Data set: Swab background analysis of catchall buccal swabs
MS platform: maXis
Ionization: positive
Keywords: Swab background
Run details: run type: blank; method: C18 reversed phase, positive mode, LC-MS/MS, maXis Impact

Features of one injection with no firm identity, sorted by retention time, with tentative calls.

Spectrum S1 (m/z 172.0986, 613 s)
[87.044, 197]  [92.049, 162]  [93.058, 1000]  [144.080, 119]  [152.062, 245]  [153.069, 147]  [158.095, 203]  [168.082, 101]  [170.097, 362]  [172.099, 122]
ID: Ion formula probably C8H14NO3+. This scan alone may not settle the call. Confidence 0.84.
Peaks:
m/z 92.049 C6H6N+ loss of C2H8O3
m/z 87.044 C4H7O2+ loss of C4H7NO

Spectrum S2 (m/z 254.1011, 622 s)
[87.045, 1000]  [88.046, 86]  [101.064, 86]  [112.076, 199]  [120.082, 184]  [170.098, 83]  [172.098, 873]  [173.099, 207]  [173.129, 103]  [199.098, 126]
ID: Ranked ion formulas (unconfirmed): C12H16NO5+ 0.66. If C12H16NO5+: fragment formulas: 199.098 C10H15O4+, 172.098 C8H14NO3+, 120.082 C8H10N+, 112.076 C6H10NO+, 87.045 C4H7O2+.

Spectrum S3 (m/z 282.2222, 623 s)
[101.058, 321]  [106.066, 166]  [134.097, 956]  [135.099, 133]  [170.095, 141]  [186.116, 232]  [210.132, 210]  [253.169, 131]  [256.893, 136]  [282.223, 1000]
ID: Ion formula probably C20H28N+.

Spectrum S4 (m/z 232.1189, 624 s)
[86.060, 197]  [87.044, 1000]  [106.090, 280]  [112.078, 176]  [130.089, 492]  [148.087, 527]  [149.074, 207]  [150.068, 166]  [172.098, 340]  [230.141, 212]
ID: Ion formula probably C10H18NO5+. This scan alone may not settle the call.

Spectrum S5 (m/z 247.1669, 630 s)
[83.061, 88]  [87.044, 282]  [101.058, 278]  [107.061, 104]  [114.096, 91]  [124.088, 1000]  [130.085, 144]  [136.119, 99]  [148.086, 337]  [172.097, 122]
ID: Ion formula probably C12H19N6+. This scan alone may not settle the call. Confidence 0.90.
Peaks:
m/z 148.086 C8H10N3+ loss of C4H9N3
m/z 124.088 C6H10N3+
m/z 107.061 C6H7N2+
m/z 83.061 C4H7N2+

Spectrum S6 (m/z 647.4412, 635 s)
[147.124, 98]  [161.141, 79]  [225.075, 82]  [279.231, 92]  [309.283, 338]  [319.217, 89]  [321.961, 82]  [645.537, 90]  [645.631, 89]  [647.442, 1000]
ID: By mass alone: 161.141 C6H17N4O+, 147.124 C5H15N4O+.

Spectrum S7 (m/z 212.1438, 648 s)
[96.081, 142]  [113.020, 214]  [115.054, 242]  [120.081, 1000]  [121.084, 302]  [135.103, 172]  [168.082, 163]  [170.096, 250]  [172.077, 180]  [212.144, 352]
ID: C15H18N+; most likely C15H17N as [M+H]+. No structure assigned. Confidence 0.77.
Peaks:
m/z 212.144 C15H18N+ (precursor)
m/z 170.096 C12H12N+ loss of C3H6
m/z 168.082 C12H10N+ loss of C3H8
m/z 120.081 C8H10N+ loss of C7H8
m/z 115.054 C9H7+ loss of C6H11N
m/z 96.081 C6H10N+
Chance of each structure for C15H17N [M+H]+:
N-phenyl-4-propan-2-ylaniline, CC(C)c1ccc(Nc2ccccc2)cc1: 0.13
not listed: 0.87

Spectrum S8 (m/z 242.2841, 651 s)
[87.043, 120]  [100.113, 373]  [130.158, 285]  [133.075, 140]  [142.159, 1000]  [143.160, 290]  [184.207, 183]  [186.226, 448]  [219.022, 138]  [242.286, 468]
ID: Tentatively Tetrabutylammonium, CCCC[N+](CCCC)(CCCC)CCCC (C16H36N, [M]+). Likely class: Organonitrogen compounds. Confidence 0.61.
Peaks:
m/z 242.286 C16H36N+ (precursor)
m/z 184.207 C12H26N+ loss of C4H10
m/z 142.159 C9H20N+
m/z 130.158 C8H20N+
m/z 100.113 C6H14N+
Chance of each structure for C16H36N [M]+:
Tetrabutylammonium, CCCC[N+](CCCC)(CCCC)CCCC: 0.61
tributyl(2-methylpropyl)azanium, CCCC[N+](CCCC)(CCCC)CC(C)C: 0.05
not listed: 0.34

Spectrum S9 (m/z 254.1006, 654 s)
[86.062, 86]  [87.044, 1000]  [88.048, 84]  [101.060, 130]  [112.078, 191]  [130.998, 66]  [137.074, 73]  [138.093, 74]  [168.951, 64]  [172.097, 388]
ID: C10H17NNaO5+; most likely C10H17NO5 as [M+Na]+. No structure assigned. Likely class: Carboxylic acids and derivatives. This scan alone may not settle the call. Confidence 0.72.
Peaks:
m/z 172.097 C8H14NO3+ loss of C2H3NaO2
m/z 138.093 C8H12NO+
m/z 130.998 C4H3O5+
m/z 112.078 C6H10NO+
m/z 101.060 C5H9O2+
m/z 87.044 C4H7O2+
Chance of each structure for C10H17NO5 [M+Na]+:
2-[acetyl(2-acetyloxyethyl)amino]ethyl acetate, CC(=O)OCCN(CCOC(C)=O)C(C)=O: 0.37
not listed: 0.63

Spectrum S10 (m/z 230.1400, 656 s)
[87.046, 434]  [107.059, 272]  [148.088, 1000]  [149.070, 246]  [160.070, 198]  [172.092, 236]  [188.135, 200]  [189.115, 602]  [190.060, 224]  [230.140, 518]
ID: Ion formula probably C12H16N5+. The call may need more than this one scan. Much of the strong signal is not assigned to this ion.

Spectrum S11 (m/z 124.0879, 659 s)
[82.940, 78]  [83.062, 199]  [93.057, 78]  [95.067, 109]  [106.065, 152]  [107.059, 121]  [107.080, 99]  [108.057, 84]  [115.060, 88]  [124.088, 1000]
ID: Ion formula probably C6H10N3+. This scan alone may not settle the call.

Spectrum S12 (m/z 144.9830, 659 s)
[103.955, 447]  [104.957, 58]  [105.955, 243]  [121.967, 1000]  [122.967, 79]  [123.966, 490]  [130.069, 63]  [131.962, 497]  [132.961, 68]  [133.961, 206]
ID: Reads as inorganic or metal-containing ion. Confidence 0.80.

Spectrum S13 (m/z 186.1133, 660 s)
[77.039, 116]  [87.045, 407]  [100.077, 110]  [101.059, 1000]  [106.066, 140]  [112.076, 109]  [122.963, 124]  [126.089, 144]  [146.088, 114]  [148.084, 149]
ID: Ion formula probably C9H16NO3+. Confidence 0.60.
Peaks:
m/z 112.076 C6H10NO+ loss of C3H6O2
m/z 106.066 C7H8N+ loss of C2H8O3
m/z 101.059 C5H9O2+ loss of C4H7NO
m/z 100.077 C5H10NO+ loss of C4H6O2
m/z 87.045 C4H7O2+ loss of C5H9NO
m/z 77.039 C6H5+

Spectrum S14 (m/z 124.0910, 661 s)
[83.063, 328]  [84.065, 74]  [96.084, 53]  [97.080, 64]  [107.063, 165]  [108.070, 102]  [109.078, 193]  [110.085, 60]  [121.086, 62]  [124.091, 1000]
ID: Precursor loses HCN to 97.080.

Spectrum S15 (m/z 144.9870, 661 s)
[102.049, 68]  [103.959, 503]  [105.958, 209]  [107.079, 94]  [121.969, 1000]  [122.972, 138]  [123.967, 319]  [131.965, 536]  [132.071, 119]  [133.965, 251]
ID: Reads as inorganic or metal-containing ion. Confidence 0.80.

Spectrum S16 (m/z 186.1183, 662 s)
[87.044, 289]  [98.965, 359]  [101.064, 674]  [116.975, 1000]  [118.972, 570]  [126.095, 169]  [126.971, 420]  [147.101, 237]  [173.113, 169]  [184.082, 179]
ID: No annotation.
